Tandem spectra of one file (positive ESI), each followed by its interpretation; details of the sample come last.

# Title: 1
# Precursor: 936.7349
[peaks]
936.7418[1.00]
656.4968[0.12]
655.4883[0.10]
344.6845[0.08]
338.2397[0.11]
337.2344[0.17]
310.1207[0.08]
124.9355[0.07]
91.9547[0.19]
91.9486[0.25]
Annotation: Tentative composition C57H100NaO8+. The selected precursor is its M+1 isotope peak. Eluted at 15.5 min. Energy setting: 27.5.

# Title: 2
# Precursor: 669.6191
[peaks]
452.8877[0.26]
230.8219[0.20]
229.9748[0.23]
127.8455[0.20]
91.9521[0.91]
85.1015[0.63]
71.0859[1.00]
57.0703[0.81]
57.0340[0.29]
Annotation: Fragments with one fitting formula: 85.1015 C6H13+, 71.0859 C5H11+, 57.0703 C4H9+, 57.0340 C3H5O+. Formula: undetermined. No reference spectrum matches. Eluted at 15.6 min. Energy setting: 27.5.

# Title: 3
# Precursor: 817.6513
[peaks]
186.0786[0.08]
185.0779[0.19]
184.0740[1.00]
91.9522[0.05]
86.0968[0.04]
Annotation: [M+H]+ of PC 38:1, C46H90NO8P. The selected precursor is its M+1 isotope peak. The spectrum may be mixed. Eluted at 15.6 min. Energy setting: 27.5.

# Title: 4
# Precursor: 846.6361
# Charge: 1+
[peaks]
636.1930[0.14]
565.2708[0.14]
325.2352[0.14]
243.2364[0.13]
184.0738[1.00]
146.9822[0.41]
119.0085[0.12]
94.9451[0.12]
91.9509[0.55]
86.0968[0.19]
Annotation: Tentative composition C48H90NNaO7P+. Class: Glycerophospholipids. This ion alone may not settle the call. Eluted at 15.6 min. Energy setting: 27.5.
Peak formulas, by exact mass: 86.0968 C5H12N+; 146.9822 C2H5NaO4P+; 325.2352 C17H34NaO4+

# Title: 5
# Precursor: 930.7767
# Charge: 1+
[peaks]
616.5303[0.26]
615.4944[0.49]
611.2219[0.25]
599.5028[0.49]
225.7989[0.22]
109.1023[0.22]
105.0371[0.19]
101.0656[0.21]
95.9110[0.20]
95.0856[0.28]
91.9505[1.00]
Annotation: Tentative composition C57H104NO8+. This ion alone may not settle the call. Some main peaks are unassigned, so the spectrum may be mixed. Eluted at 15.6 min. Energy setting: 27.5.

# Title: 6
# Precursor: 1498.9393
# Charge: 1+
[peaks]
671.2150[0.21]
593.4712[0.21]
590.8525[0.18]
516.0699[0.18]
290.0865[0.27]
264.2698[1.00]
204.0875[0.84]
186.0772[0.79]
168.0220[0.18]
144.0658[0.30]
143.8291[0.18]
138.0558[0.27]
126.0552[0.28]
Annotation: Fragments with one fitting formula: 144.0658 C6H10NO3+, 138.0558 C7H8NO2+. Formula: undetermined. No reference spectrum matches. Eluted at 15.6 min. Energy setting: 27.5.

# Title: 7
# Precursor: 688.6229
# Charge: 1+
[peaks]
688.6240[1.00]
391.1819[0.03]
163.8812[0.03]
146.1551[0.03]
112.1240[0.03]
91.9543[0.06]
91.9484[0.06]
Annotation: The ion is C42H83NNaO4+. This ion alone may not settle the call. Eluted at 15.7 min. Energy setting: 27.5.

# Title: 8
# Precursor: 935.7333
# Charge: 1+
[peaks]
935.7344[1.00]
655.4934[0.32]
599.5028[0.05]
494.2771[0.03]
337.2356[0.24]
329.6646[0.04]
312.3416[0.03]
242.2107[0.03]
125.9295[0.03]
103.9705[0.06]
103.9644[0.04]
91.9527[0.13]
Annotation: Tentative composition C57H100NaO8+. Eluted at 15.9 min. Energy setting: 27.5.
Peak formulas, by exact mass: 337.2356 C18H34NaO4+; 935.7344 C57H100NaO8+ precursor

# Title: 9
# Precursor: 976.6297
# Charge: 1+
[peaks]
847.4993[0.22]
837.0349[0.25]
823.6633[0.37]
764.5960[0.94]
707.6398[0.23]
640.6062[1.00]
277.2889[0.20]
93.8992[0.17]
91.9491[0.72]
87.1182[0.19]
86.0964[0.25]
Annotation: Fragments with one fitting formula: 87.1182 C6H15+, 86.0964 C5H12N+. Commonly read as 86.0964 (leucine or isoleucine immonium), though other structures fit. Formula: undetermined. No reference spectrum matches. Eluted at 16.0 min. Energy setting: 27.5.

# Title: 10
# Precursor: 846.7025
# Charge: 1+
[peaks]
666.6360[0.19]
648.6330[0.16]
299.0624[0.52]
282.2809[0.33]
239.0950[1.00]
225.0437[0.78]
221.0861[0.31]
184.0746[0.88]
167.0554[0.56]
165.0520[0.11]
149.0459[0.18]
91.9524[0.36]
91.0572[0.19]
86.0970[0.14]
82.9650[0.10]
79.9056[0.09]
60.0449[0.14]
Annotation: Reads as siloxane background ion. Eluted at 16.0 min. Energy setting: 27.5.

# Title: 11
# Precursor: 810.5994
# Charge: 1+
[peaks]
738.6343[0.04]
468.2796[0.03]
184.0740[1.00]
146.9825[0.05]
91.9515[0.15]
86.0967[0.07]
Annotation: C46H85NO8P+; most likely C46H84NO8P as [M+H]+. No structure assigned. Class: Glycerophospholipids. Eluted at 16.1 min. Energy setting: 27.5.
Peak formulas, by exact mass: 86.0967 C5H12N+; 184.0740 C5H15NO4P+

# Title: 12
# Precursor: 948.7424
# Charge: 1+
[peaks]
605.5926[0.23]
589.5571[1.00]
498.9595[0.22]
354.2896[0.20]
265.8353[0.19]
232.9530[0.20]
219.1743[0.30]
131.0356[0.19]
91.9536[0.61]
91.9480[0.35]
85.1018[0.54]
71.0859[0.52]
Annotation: Fragments with one fitting formula: 85.1018 C6H13+, 71.0859 C5H11+. Formula: undetermined. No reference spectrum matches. Eluted at 16.1 min. Energy setting: 27.5.

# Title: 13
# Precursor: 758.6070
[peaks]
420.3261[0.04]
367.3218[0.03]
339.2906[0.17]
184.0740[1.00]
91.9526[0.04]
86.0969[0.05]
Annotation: Tentative composition C43H85NO7P+. The spectrum may be mixed. Eluted at 16.2 min. Energy setting: 27.5.
Peak formulas, by exact mass: 86.0969 C5H12N+; 184.0740 C5H15NO4P+; 339.2906 C21H39O3+

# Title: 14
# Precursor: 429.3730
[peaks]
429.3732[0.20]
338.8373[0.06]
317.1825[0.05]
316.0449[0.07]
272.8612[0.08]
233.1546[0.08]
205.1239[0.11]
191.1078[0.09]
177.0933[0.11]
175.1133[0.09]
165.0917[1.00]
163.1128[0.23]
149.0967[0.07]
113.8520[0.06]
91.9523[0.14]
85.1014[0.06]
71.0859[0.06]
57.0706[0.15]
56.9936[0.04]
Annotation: Tentative composition C29H49O2+. Class: Prenol lipids. Eluted at 16.3 min. Energy setting: 27.5.
Peak formulas, by exact mass: 57.0706 C4H9+; 71.0859 C5H11+; 85.1014 C6H13+; 149.0967 C10H13O+; 163.1128 C11H15O+; 165.0917 C10H13O2+; 175.1133 C12H15O+; 191.1078 C12H15O2+; 205.1239 C13H17O2+; 233.1546 C15H21O2+ (C14H28 lost); 429.3732 C29H49O2+ precursor
Chance of each structure: Cc1c(C)c2c(c(C)c1O)CCC(C)(C=CCC(C)CCCC(C)CCCC(C)C)O2 as [M+H]+, p=0.20; 13-hydroxy-alpha-tocopherol, Cc1c(C)c2c(c(C)c1O)CCC(C)(CCCC(C)CCCC(C)CCCC(C)CO)O2 as [M+H-H2O]+, p=0.04; Cc1c(C)c2c(c(C)c1O)CCC(C)(CCCC(C)CCCC(C)CCCC(C)(C)O)O2 as [M+H-H2O]+, p=0.03; Cc1c(C)c2c(c(C)c1O)CCC(C)(CCCC(C)CCCC(C)CCC1CC1C)O2 as [M+H]+, p=0.03; other, p=0.70

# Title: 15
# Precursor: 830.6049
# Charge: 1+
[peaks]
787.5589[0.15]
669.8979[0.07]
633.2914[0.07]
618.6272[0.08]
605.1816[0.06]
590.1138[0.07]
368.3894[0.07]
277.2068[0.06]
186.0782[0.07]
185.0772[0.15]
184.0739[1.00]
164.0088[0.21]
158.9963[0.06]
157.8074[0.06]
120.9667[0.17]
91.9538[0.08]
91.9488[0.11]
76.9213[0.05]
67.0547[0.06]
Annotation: Tentative composition C47H86NNaO7P+. Class: Glycerophospholipids. This ion alone may not settle the call. Eluted at 16.4 min. Energy setting: 27.5.
Peak formulas, by exact mass: 67.0547 C5H7+; 164.0088 C2H8NNaO4P+; 368.3894 C24H50NO+; 787.5589 C45H81NaO7P+ (C2H5N lost)

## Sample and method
Organism or sample type: Mus musculus
Mass spectrometer: Thermo Q Exactive Orbitrap
Study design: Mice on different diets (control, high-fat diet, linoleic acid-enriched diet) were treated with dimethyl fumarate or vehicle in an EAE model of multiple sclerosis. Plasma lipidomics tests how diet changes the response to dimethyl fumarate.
Medium: control diet
Material: blood plasma
Treatment: dimethyl fumarate
Sample metadata: diet: ctrl
Study: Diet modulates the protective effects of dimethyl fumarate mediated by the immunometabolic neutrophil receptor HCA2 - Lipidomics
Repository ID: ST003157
